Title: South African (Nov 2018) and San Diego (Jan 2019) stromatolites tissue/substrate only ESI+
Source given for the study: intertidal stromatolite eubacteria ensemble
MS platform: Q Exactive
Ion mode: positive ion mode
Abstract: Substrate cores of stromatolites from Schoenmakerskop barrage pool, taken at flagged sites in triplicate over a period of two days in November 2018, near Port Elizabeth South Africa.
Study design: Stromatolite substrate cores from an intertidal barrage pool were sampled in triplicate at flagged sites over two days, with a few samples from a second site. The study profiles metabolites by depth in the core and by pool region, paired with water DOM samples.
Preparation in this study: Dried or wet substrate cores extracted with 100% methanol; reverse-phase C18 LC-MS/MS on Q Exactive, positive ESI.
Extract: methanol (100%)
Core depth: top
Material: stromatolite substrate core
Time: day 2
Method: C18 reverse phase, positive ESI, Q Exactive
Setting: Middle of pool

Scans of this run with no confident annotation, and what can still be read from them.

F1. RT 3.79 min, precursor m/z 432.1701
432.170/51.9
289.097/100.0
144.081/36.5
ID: Best ion formula, uncertain: C28H22N3O2+.
Annotated peaks: 432.170 = C28H22N3O2+ (precursor) | 289.097 = C18H13N2O2+ (loss of C10H9N) | 144.081 = C10H10N+

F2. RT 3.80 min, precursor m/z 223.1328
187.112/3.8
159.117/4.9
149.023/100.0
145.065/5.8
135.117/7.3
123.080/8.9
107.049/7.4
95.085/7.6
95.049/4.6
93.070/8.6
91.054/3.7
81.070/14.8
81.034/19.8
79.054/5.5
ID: Ion C13H19O3+, likely [M+H]+ of C13H18O3; structure open. Much of the strong signal is not assigned to this ion.

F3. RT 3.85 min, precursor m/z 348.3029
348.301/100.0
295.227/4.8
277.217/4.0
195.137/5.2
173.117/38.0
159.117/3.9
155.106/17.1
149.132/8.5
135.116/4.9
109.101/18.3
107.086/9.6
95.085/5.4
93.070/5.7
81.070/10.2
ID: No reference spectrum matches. No formula scored well. Fragments with one fitting formula: 159.117 C12H15+, 135.116 C10H15+, 109.101 C8H13+, 107.086 C8H11+, 95.085 C7H11+, 93.070 C7H9+, 81.070 C6H9+.

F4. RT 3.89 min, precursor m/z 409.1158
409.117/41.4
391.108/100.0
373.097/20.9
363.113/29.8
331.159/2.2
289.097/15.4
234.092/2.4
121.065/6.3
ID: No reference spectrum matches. No formula scored well. Fragments with one fitting formula: 121.065 C8H9O+.

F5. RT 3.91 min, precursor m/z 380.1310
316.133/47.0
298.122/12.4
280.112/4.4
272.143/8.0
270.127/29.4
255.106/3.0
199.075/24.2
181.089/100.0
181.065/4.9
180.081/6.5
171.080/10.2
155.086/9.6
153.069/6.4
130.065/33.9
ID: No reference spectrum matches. Tentative formulas, best first: C22H22NO3S+ (97% of fragment height). If right, neutral C22H21NO3S, [M+H]+. Assuming C22H22NO3S+: assigned ions: 316.133 C21H18NO2+, 298.122 C21H16NO+, 280.112 C21H14N+, 272.143 C20H18N+, 270.127 C20H16N+, 199.075 C13H11O2+, 181.065 C13H9O+, 171.080 C12H11O+, 155.086 C12H11+, 153.069 C12H9+, 130.065 C9H8N+.

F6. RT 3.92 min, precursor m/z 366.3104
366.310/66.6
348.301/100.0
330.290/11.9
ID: Ion C21H40N3O2+, likely [M+H]+ of C21H39N3O2; structure open.
Annotated peaks: 366.310 = C21H40N3O2+ (precursor) | 348.301 = C21H38N3O+ (loss of H2O) | 330.290 = C21H36N3+ (loss of 2 H2O)
Structure candidates for C21H39N3O2 [M+H]+, most likely first: C=C(CCC(C)C)C1CCC(C)(O)C2CCC(O)(CCNC(=N)N)C2C1 (in silico) 6% | CCCCCCC(O)CCCCCCCCC(=O)NCCc1c[nH]cn1 (in silico) 4% | other 90%

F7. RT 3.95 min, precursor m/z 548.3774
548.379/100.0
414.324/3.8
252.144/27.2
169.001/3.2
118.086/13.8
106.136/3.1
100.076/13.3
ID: Best ion formula, uncertain: C28H54NO9+.
Annotated peaks: 548.379 = C28H54NO9+ (precursor) | 252.144 = C10H22NO6+ | 118.086 = C5H12NO2+ | 100.076 = C5H10NO+

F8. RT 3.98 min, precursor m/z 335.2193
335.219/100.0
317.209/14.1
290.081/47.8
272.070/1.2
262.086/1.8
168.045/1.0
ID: Best ion formula, uncertain: C18H32NaO4+.

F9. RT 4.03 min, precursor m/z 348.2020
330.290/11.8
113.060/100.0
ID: Best ion formula, uncertain: C16H30NO7+.
Annotated peaks: 113.060 = C6H9O2+

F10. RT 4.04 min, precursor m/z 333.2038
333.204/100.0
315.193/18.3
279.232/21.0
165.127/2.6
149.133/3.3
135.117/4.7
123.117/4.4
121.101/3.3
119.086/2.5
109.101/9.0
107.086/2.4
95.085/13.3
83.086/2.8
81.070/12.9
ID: Best ion formula, uncertain: C18H30NaO4+. Another ion of the same compound would help confirm this.
Annotated peaks: 333.204 = C18H30NaO4+ (precursor) | 315.193 = C18H28NaO3+ (loss of H2O) | 165.127 = C11H17O+ (loss of C7H13NaO3) | 149.133 = C11H17+ (loss of C7H13NaO4) | 135.117 = C10H15+ (loss of C8H15NaO4) | 123.117 = C9H15+ | 121.101 = C9H13+ | 119.086 = C9H11+ | 109.101 = C8H13+ | 107.086 = C8H11+ | 95.085 = C7H11+ | 83.086 = C6H11+ | 81.070 = C6H9+

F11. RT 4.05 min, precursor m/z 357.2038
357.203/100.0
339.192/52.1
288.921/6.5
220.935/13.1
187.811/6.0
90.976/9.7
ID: Best ion formula, uncertain: C20H30NaO4+.
Annotated peaks: 357.203 = C20H30NaO4+ (precursor) | 339.192 = C20H28NaO3+ (loss of H2O)

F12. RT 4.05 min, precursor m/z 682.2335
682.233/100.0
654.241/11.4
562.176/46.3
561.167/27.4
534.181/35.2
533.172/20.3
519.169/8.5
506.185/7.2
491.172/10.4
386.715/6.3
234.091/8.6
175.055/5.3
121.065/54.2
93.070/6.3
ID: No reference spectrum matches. Tentative formulas, best first: C31H40NO16+ (81% of fragment height). Assuming C31H40NO16+: fragments: 654.241 C30H40NO15+, 562.176 C23H32NO15+, 534.181 C22H32NO14+, 519.169 C22H31O14+, 506.185 C21H32NO13+, 491.172 C28H27O8+, 234.091 C16H12NO+, 121.065 C8H9O+, 93.070 C7H9+.

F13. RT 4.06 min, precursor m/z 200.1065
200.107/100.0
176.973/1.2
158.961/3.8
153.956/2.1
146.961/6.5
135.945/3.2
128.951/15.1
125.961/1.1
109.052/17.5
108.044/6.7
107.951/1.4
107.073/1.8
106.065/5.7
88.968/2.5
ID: Ion C13H14NO+, likely [M+H]+ of C13H13NO; structure open.

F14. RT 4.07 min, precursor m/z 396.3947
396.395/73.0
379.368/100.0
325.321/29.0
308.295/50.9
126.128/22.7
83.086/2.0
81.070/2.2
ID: Ion C24H50N3O+, likely [M+H]+ of C24H49N3O; structure open.
Annotated peaks: 396.395 = C24H50N3O+ (precursor) | 379.368 = C24H47N2O+ (loss of NH3) | 325.321 = C20H41N2O+ (loss of C4H9N) | 308.295 = C20H38NO+ (loss of C4H12N2) | 126.128 = C8H16N+

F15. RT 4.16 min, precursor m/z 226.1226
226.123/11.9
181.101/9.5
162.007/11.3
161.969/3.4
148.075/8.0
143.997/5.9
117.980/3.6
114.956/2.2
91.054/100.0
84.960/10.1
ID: Best ion formula, uncertain: C15H16NO+.
Annotated peaks: 226.123 = C15H16NO+ (precursor) | 181.101 = C14H13+ (loss of CH3NO) | 148.075 = C9H10NO+ (loss of C6H6) | 91.054 = C7H7+ (loss of C8H9NO)

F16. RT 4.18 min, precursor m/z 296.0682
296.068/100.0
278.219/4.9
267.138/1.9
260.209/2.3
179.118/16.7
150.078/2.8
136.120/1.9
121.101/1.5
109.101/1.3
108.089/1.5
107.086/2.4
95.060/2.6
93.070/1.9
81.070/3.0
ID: Composition C18H11NNaO2+; not identified further. Another ion of the same compound would help confirm this.

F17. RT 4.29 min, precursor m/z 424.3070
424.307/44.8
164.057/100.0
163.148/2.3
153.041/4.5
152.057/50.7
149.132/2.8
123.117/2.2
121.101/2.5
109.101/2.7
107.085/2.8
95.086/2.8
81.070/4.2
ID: Best ion formula, uncertain: C25H38N5O+.
Annotated peaks: 424.307 = C25H38N5O+ (precursor) | 164.057 = C6H6N5O+ | 152.057 = C5H6N5O+ | 81.070 = C6H9+
Structure candidates for C25H37N5O [M+H]+, most likely first: C=C1CCCC2C1(C)CCC(C)C2(C)CCC1(C)CCn2cnc3ncnc(c32)N1O 17% | C=C1CCC2C(C)(C)CCCC2(C)C1CCC(C)=CCn1c(=O)[nH]c2ncnc(N)c21 (in silico) 6% | other 77%

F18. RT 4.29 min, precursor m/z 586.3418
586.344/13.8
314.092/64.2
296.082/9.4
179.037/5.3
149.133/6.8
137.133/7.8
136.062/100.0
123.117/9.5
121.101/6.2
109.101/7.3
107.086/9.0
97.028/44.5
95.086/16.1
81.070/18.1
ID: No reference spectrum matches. Tentative formulas, best first: C31H48N5O4S+ (97% of fragment height). Fragments with one fitting formula: 149.133 C11H17+, 137.133 C10H17+, 136.062 C5H6N5+, 123.117 C9H15+, 121.101 C9H13+, 109.101 C8H13+, 107.086 C8H11+, 97.028 C5H5O2+, 95.086 C7H11+, 81.070 C6H9+.

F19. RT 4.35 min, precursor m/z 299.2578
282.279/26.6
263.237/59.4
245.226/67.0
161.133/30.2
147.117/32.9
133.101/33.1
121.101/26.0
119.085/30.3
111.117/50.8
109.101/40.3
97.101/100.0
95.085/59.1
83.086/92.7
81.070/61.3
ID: Ion C18H35O3+, likely [M+H]+ of C18H34O3; structure open.
Annotated peaks: 263.237 = C18H31O+ (loss of 2 H2O) | 245.226 = C18H29+ (loss of 3 H2O) | 161.133 = C12H17+ (loss of C6H18O3) | 147.117 = C11H15+ (loss of C7H20O3) | 133.101 = C10H13+ (loss of C8H22O3) | 121.101 = C9H13+ (loss of C9H22O3) | 119.085 = C9H11+ (loss of C9H24O3) | 111.117 = C8H15+ (loss of C10H20O3) | 109.101 = C8H13+ (loss of C10H22O3) | 97.101 = C7H13+ | 95.085 = C7H11+ | 83.086 = C6H11+ | 81.070 = C6H9+
Structure candidates for C18H34O3 [M+H]+, most likely first: FA 18:1+1O, CCCCCCCCC1OC1CCCCCCCC(=O)O 15% | 10-Oxooctadecanoic acid, CCCCCCCCC(=O)CCCCCCCCC(=O)O 5% | 12-Oxooctadecanoic acid, CCCCCCC(=O)CCCCCCCCCCC(=O)O 4% | other 76%

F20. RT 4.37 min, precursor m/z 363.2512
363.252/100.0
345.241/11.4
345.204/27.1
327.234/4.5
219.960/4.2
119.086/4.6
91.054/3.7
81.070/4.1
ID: Best ion formula, uncertain: C22H35O4+. Another ion of the same compound would help confirm this.

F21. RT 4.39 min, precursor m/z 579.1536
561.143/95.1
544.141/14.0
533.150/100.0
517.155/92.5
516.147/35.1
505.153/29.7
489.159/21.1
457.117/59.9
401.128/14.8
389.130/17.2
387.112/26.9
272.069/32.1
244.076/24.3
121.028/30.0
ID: Best ion formula, uncertain: C36H23N2O6+.
Annotated peaks: 561.143 = C36H21N2O5+ (loss of H2O) | 544.141 = C36H20N2O4+• | 533.150 = C35H21N2O4+ (loss of CH2O2) | 517.155 = C35H21N2O3+ (loss of CH2O3) | 516.147 = C35H20N2O3+• | 505.153 = C34H21N2O3+ (loss of C2H2O3) | 489.159 = C34H21N2O2+ (loss of C2H2O4) | 457.117 = C29H17N2O4+ (loss of C7H6O2) | 401.128 = C27H17N2O2+ (loss of C9H6O4) | 387.112 = C26H15N2O2+ (loss of C10H8O4) | 244.076 = C17H10NO+ | 121.028 = C7H5O2+

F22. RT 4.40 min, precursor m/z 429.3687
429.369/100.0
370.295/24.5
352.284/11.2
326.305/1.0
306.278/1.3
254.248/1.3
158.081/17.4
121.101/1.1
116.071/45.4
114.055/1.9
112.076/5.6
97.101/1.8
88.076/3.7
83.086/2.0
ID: Best ion formula, uncertain: C24H49N2O4+. Likely class: Carboxylic acids and derivatives.
Annotated peaks: 429.369 = C24H49N2O4+ (precursor) | 370.295 = C21H40NO4+ (loss of C3H9N) | 352.284 = C21H38NO3+ (loss of C3H11NO) | 158.081 = C7H12NO3+ | 116.071 = C5H10NO2+ | 114.055 = C5H8NO2+ | 112.076 = C6H10NO+ | 88.076 = C4H10NO+ | 83.086 = C6H11+

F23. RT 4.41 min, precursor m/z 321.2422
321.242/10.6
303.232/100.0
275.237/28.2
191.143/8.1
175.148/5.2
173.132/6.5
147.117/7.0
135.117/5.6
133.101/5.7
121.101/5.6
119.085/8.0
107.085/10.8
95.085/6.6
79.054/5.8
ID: [M+H]+ of C20H32O3; a weak lead is 12,15-Epoxy-13,14-dimethyloctadeca-12,14,16-trienoic acid, CC=Cc1oc(CCCCCCCCCCC(=O)O)c(C)c1C or something close to it.
Annotated peaks: 321.242 = C20H33O3+ (precursor) | 303.232 = C20H31O2+ (loss of H2O) | 275.237 = C19H31O+ (loss of CH2O2) | 191.143 = C13H19O+ (loss of C7H14O2) | 175.148 = C13H19+ (loss of C7H14O3) | 173.132 = C13H17+ (loss of C7H16O3) | 147.117 = C11H15+ (loss of C9H18O3) | 135.117 = C10H15+ (loss of C10H18O3) | 133.101 = C10H13+ (loss of C10H20O3) | 121.101 = C9H13+ | 119.085 = C9H11+ | 107.085 = C8H11+ | 95.085 = C7H11+ | 79.054 = C6H7+
Structure candidates for C20H32O3 [M+H]+, most likely first: 12,15-Epoxy-13,14-dimethyloctadeca-12,14,16-trienoic acid, CC=Cc1oc(CCCCCCCCCCC(=O)O)c(C)c1C 56% | 6-Oxocativic acid, CC1=CC(=O)C2C(C)(C)CCCC2(C)C1CCC(C)CC(=O)O 6% | other 38%

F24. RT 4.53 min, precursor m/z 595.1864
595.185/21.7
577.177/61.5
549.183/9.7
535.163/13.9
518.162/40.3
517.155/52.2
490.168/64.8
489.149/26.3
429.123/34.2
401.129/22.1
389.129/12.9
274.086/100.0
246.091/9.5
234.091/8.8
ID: Ion C37H27N2O6+, likely [M+H]+ of C37H26N2O6; structure open.
Annotated peaks: 595.185 = C37H27N2O6+ (precursor) | 577.177 = C37H25N2O5+ (loss of H2O) | 549.183 = C36H25N2O4+ (loss of CH2O2) | 535.163 = C35H23N2O4+ (loss of C2H4O2) | 517.155 = C35H21N2O3+ (loss of C2H6O3) | 490.168 = C34H22N2O2+• | 489.149 = C35H21O3+ (loss of C2H6N2O3) | 429.123 = C28H17N2O3+ (loss of C9H10O3) | 401.129 = C27H17N2O2+ (loss of C10H10O4) | 389.129 = C26H17N2O2+ | 274.086 = C18H12NO2+ | 246.091 = C17H12NO+ | 234.091 = C16H12NO+

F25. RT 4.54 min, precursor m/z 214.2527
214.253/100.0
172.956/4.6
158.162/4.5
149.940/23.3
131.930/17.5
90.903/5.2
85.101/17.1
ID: Best ion formula, uncertain: C14H32N+.

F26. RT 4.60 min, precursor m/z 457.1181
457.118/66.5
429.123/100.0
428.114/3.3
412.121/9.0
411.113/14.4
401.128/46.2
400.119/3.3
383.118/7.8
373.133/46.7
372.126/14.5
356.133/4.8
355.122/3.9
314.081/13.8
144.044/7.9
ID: Ion C29H17N2O4+, likely [M+H]+ of C29H16N2O4; structure open.
Annotated peaks: 457.118 = C29H17N2O4+ (precursor) | 429.123 = C28H17N2O3+ (loss of CO) | 411.113 = C28H15N2O2+ (loss of CH2O2) | 401.128 = C27H17N2O2+ (loss of C2O2) | 383.118 = C27H15N2O+ (loss of C2H2O3) | 373.133 = C26H17N2O+ (loss of C3O3) | 372.126 = C26H16N2O+• | 314.081 = C20H12NO3+ (loss of C9H5NO) | 144.044 = C9H6NO+

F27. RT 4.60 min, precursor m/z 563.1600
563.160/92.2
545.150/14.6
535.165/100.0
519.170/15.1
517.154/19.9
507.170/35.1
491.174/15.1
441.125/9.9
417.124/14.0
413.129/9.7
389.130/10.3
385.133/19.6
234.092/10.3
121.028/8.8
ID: Best ion formula, uncertain: C36H23N2O5+.
Annotated peaks: 563.160 = C36H23N2O5+ (precursor) | 545.150 = C36H21N2O4+ (loss of H2O) | 535.165 = C35H23N2O4+ (loss of CO) | 519.170 = C35H23N2O3+ (loss of CO2) | 517.154 = C35H21N2O3+ (loss of CH2O2) | 507.170 = C34H23N2O3+ (loss of C2O2) | 491.174 = C34H23N2O2+ (loss of C2O3) | 417.124 = C27H17N2O3+ (loss of C9H6O2) | 413.129 = C28H17N2O2+ (loss of C8H6O3) | 389.130 = C26H17N2O2+ (loss of C10H6O3) | 385.133 = C27H17N2O+ (loss of C9H6O4) | 234.092 = C16H12NO+ | 121.028 = C7H5O2+

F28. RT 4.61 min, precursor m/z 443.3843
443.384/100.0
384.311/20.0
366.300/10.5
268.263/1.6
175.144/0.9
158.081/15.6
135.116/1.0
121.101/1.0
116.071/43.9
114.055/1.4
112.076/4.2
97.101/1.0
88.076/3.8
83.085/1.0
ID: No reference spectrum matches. Tentative formulas, best first: C25H51N2O4+ (95% of fragment height). If right, neutral C25H50N2O4, [M+H]+. Assuming C25H51N2O4+: fragments: 384.311 C22H42NO4+, 366.300 C22H40NO3+, 158.081 C7H12NO3+, 116.071 C5H10NO2+, 112.076 C6H10NO+, 88.076 C4H10NO+. Mass differences fit C3H9N to 384.311.

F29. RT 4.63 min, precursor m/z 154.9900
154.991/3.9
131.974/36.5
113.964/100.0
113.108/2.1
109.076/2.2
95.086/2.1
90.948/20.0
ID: Reads as inorganic or metal-containing ion.
